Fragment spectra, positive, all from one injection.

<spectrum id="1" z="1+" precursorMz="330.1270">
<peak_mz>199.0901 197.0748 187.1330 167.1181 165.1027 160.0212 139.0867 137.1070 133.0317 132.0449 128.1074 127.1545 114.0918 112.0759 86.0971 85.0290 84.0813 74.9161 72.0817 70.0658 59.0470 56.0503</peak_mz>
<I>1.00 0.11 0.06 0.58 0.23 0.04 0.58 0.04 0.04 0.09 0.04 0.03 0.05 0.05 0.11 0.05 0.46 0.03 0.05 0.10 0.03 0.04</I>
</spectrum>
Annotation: Small ions: 165.1027 C9H13N2O+, 139.0867 C7H11N2O+, 112.0759 C6H10NO+, 86.0971 C5H12N+, 85.0290 C4H5O2+, 84.0813 C5H10N+, 70.0658 C4H8N+. Elutes at 7.8 min.

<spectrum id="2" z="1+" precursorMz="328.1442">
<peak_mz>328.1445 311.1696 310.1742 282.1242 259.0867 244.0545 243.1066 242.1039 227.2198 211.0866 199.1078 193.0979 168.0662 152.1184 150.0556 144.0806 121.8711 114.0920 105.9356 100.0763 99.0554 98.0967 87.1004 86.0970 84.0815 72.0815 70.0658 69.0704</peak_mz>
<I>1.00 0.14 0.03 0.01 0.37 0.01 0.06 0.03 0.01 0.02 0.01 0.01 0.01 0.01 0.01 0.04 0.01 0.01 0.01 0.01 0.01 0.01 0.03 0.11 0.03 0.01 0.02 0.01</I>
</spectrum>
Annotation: Small ions: 86.0970 C5H12N+, 84.0815 C5H10N+. Elutes at 7.8 min.

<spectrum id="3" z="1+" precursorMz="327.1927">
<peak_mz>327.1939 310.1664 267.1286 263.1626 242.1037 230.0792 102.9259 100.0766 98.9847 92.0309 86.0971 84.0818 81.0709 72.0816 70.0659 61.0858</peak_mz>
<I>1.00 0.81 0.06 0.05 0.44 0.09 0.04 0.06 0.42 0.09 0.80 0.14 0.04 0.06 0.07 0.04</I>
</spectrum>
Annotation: Mass differences fit NH3 to 310.1664. Small ions: 100.0766 C5H10NO+, 86.0971 C5H12N+, 72.0816 C4H10N+, 70.0659 C4H8N+. Tentative formulas, best first: C17H31N2S2+ 0.20. Elutes at 7.8 min.

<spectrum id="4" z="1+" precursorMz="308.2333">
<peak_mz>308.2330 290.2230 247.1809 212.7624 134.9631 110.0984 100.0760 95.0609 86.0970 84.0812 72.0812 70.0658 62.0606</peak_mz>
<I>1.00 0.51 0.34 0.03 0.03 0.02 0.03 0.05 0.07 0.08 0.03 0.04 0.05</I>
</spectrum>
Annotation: Best ion formula, uncertain: C17H30N3O2+. Estimated probability 0.89. Elutes at 7.8 min.
Peaks: m/z 308.2330 C17H30N3O2+ precursor | m/z 290.2230 C17H28N3O+ | m/z 247.1809 C15H23N2O+ | m/z 100.0760 C5H10NO+ | m/z 95.0609 C5H7N2+ | m/z 86.0970 C5H12N+ | m/z 84.0812 C5H10N+ | m/z 72.0812 C4H10N+ | m/z 70.0658 C4H8N+ | m/z 62.0606 C2H8NO+

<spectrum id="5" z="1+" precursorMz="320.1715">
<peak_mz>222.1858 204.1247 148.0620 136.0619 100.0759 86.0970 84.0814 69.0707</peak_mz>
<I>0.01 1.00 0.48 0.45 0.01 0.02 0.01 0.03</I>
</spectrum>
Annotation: C15H22N5O3+; most likely C15H21N5O3 as [M+H]+. No structure assigned. Estimated probability 0.99. Elutes at 7.8 min.
Chance of each structure for C15H21N5O3 [M+H]+: 0.30 CC(C)=CCNc1ncnc2c1ncn2C1CC(O)C(CO)O1 | 0.04 5  -Deoxy-deoxyzeatin riboside, CC(C)=CCNc1ncnc2c1ncn2C1OC(C)C(O)C1O | 0.66 other
Peaks: m/z 204.1247 C10H14N5+ | m/z 148.0620 C6H6N5+ | m/z 136.0619 C5H6N5+

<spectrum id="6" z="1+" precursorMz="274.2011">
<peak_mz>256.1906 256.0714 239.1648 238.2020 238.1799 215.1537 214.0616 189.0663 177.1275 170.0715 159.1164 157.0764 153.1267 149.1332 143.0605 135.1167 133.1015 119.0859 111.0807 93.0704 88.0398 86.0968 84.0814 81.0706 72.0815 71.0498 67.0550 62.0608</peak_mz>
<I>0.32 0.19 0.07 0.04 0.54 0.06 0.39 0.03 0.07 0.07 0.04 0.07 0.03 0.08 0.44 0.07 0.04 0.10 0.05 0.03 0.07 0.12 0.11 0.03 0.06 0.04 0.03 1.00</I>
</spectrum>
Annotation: C14H28NO4+; most likely C14H27NO4 as [M+H]+. No structure assigned. Elutes at 7.9 min.

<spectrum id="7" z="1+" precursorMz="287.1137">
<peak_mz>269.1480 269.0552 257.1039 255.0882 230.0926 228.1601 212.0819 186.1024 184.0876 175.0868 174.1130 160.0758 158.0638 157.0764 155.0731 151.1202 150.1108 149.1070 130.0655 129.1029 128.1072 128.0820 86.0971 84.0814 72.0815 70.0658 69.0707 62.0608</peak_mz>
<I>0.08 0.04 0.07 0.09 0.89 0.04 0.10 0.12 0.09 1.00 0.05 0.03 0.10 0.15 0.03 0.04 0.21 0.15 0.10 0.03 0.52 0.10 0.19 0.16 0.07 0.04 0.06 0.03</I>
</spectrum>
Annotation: C14H15N4O3+; most likely C14H14N4O3 as [M+H]+. No structure assigned. Estimated probability 0.79. Elutes at 8.0 min.
Peaks: m/z 257.1039 C13H13N4O2+ | m/z 255.0882 C13H11N4O2+ | m/z 230.0926 C12H12N3O2+ | m/z 212.0819 C12H10N3O+ | m/z 186.1024 C11H12N3+ | m/z 184.0876 C11H10N3+ | m/z 175.0868 C10H11N2O+ | m/z 157.0764 C10H9N2+ | m/z 130.0655 C9H8N+ | m/z 128.0820 C5H10N3O+ | m/z 84.0814 C5H10N+ | m/z 72.0815 C4H10N+ | m/z 69.0707 C5H9+

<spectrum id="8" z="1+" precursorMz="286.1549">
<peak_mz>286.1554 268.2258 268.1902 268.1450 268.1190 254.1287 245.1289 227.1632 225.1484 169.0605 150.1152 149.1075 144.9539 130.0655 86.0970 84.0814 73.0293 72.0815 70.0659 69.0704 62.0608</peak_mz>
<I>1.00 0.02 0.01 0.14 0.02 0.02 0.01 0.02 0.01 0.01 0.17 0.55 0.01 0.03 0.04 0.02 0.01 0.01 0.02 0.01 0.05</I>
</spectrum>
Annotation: Best ion formula, uncertain: C16H20N3O2+. Estimated probability 0.85. Elutes at 8.0 min.
Peaks: m/z 286.1554 C16H20N3O2+ precursor | m/z 268.1450 C16H18N3O+ | m/z 150.1152 C9H14N2+• | m/z 149.1075 C9H13N2+ | m/z 130.0655 C9H8N+ | m/z 86.0970 C5H12N+ | m/z 84.0814 C5H10N+ | m/z 62.0608 C2H8NO+

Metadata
Organism or sample type: Caenorhabditis elegans
Mass spectrometer: Q Exactive HF
Genotype: glo-1 null mutant
Method: MS2 acquisition: top5
Material: spent medium (exo-metabolome)
Title: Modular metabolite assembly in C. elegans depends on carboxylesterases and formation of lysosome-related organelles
